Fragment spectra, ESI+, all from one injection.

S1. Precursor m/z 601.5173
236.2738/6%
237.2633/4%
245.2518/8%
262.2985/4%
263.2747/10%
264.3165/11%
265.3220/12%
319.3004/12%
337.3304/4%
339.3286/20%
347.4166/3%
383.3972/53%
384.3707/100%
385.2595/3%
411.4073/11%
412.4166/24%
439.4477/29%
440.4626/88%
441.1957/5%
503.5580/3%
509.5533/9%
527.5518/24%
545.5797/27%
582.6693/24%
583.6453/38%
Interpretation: Tentative composition C39H69O4+. Some main peaks are unassigned, so the spectrum may be mixed. It comes off at 3646 s.

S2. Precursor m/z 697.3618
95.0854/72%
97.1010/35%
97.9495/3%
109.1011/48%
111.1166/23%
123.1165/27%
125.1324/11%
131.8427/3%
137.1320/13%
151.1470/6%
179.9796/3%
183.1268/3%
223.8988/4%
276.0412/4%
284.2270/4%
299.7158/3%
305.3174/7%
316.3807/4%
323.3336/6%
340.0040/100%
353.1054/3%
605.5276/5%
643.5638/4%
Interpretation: By mass alone: 151.1470 C11H19+, 137.1320 C10H17+, 125.1324 C9H17+, 123.1165 C9H15+, 111.1166 C8H15+, 109.1011 C8H13+, 97.1010 C7H13+, 95.0854 C7H11+. No formula scored well. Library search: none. It comes off at 3616 s.

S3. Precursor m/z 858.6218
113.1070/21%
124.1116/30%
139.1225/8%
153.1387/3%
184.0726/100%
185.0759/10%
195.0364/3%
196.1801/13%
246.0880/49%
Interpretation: By mass alone: 139.1225 C8H15N2+, 124.1116 C8H14N+, 113.1070 C6H13N2+. No formula scored well. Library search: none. It comes off at 3637 s.

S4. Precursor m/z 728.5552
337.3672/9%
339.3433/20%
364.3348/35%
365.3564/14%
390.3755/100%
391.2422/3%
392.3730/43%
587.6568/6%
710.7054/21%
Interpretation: The ion is C41H79NO7P+. This scan alone may not settle the call. It comes off at 3610 s.

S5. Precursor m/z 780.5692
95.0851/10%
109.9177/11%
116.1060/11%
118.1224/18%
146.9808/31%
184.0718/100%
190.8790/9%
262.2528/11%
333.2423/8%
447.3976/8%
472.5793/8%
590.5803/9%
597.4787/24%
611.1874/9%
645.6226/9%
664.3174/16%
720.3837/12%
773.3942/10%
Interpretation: By mass alone: 118.1224 C6H16NO+, 95.0851 C7H11+. No formula scored well. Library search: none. It comes off at 3582 s.

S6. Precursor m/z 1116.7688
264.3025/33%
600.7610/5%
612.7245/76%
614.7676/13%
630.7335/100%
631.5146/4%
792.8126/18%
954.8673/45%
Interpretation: Tentative composition C60H110NO17+. This scan alone may not settle the call. Some main peaks are unassigned, so the spectrum may be mixed. It comes off at 3606 s.

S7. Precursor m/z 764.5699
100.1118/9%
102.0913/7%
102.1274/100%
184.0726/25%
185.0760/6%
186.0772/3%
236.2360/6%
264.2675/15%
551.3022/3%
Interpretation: By mass alone: 102.1274 C6H16N+, 102.0913 C5H12NO+, 100.1118 C6H14N+. No formula scored well. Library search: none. It comes off at 3594 s.

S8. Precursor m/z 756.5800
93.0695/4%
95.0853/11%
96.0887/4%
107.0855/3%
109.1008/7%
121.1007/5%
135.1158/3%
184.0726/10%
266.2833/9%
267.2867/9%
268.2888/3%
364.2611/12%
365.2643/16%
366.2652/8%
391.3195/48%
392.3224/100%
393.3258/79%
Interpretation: By mass alone: 121.1007 C9H13+, 109.1008 C8H13+, 95.0853 C7H11+. No formula scored well. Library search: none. It comes off at 3627 s.

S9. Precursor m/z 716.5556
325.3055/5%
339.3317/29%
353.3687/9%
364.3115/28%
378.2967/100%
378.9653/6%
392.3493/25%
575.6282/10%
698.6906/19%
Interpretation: The ion is C40H79NO7P+. This scan alone may not settle the call. It comes off at 3628 s.

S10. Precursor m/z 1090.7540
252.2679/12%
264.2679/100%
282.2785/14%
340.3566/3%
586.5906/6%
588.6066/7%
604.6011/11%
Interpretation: Tentatively CCCCCCCCCCCCCC=CC(O)C(COC1OC(COC2OC(CO)C(OC3OC(CO)C(O)C(O)C3O)C(O)C2O)C(O)C(O)C1O)NC(=O)CCCCCCCCCCCCCCCCCCCCC or a related isomer (C58H109NO18, [M+H-H2O]+). Class: Sphingolipids. It comes off at 3612 s.
Structure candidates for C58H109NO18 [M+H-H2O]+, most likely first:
  CCCCCCCCCCCCCC=CC(O)C(COC1OC(CO)C(OC2OC(CO)C(OC3OC(CO)C(O)C(O)C3O)C(O)C2O)C(O)C1O)NC(=O)CCCCCCCCCCCCCCCCCCCCC, p=5%
  CCCCCCCCCCCCCC=CC(O)C(COC1OC(COC2OC(CO)C(OC3OC(CO)C(O)C(O)C3O)C(O)C2O)C(O)C(O)C1O)NC(=O)CCCCCCCCCCCCCCCCCCCCC, p=5%
  none of these, p=90%
Assigned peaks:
  252.2679: C17H34N+
  264.2679: C18H34N+
  282.2785: C18H36NO+
  604.6011: C40H78NO2+

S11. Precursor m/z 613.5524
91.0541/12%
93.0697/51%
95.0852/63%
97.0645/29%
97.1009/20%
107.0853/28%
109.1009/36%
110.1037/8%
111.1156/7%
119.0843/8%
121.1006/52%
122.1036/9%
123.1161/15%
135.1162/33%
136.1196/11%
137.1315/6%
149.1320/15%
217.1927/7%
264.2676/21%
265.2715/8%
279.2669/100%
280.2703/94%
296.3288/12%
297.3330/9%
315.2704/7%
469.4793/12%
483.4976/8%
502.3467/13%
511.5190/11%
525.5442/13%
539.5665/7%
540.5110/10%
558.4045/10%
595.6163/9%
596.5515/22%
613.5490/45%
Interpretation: Tentative composition C41H73O3+. Another ion of the same compound would help confirm this. It comes off at 3625 s.
Assigned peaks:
  91.0541: C7H7+
  93.0697: C7H9+
  95.0852: C7H11+
  97.0645: C6H9O+
  97.1009: C7H13+
  107.0853: C8H11+
  109.1009: C8H13+
  111.1156: C8H15+
  119.0843: C9H11+
  121.1006: C9H13+
  123.1161: C9H15+
  135.1162: C10H15+
  137.1315: C10H17+
  149.1320: C11H17+
  279.2669: C19H35O+
  596.5515: C41H72O2+•
  613.5490: precursor

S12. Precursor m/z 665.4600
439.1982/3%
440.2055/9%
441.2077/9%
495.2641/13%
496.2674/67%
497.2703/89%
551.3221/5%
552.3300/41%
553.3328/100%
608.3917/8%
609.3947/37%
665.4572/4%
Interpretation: Formula candidates: C38H65O9+ (80% of fragment height). If right, neutral C38H64O9, [M+H]+. Under C38H65O9+: fragments: 609.3947 C34H57O9+, 553.3328 C30H49O9+, 551.3221 C30H47O9+, 497.2703 C26H41O9+. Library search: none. It comes off at 3576 s.

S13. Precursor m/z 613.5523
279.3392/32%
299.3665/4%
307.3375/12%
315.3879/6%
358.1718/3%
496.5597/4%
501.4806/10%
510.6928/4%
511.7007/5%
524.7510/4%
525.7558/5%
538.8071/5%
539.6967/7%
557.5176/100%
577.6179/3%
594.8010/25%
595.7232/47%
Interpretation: Likely inorganic or metal-containing ion. It comes off at 3637 s.

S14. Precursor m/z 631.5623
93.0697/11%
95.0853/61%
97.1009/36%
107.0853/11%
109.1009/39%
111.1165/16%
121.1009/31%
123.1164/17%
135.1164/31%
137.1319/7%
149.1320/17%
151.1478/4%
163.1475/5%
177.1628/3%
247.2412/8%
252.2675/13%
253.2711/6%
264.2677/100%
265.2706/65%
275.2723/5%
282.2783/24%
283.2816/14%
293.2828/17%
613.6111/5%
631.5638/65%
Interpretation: The ion is C41H75O4+. Class: Glycerolipids. This scan alone may not settle the call. It comes off at 3608 s.
Assigned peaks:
  93.0697: C7H9+
  95.0853: C7H11+
  97.1009: C7H13+
  107.0853: C8H11+
  109.1009: C8H13+
  111.1165: C8H15+
  121.1009: C9H13+
  123.1164: C9H15+
  135.1164: C10H15+
  137.1319: C10H17+
  149.1320: C11H17+
  151.1478: C11H19+
  163.1475: C12H19+
  247.2412: C18H31+
  275.2723: C20H35+
  293.2828: C20H37O+
  631.5638: precursor

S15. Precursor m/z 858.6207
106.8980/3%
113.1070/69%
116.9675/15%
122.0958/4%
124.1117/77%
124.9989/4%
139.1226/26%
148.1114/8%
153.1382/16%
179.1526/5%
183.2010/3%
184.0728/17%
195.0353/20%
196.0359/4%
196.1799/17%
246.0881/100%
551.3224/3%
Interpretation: By mass alone: 153.1382 C9H17N2+, 148.1114 C10H14N+, 139.1226 C8H15N2+, 124.1117 C8H14N+, 113.1070 C6H13N2+. No formula scored well. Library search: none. It comes off at 3577 s.

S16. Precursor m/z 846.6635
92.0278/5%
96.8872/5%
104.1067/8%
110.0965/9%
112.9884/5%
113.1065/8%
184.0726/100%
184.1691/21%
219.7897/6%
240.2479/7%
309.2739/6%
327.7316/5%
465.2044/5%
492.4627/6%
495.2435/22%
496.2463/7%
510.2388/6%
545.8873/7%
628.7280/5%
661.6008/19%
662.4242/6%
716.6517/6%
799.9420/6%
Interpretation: By mass alone: 113.1065 C6H13N2+, 110.0965 C7H12N+, 104.1067 C5H14NO+. No formula scored well. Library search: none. It comes off at 3602 s.

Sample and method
Organism or sample type: Homo sapiens
Acquired on: LTQ Orbitrap Velos
Study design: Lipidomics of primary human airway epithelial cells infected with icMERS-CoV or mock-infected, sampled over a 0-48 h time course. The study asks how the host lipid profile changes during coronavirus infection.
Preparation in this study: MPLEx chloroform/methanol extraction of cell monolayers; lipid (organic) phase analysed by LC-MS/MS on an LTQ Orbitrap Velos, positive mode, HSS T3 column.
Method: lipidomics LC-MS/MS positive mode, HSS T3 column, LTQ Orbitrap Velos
Material: primary human airway epithelial cells
Time: 24 h
Treatment: icMERS-CoV infection
Title: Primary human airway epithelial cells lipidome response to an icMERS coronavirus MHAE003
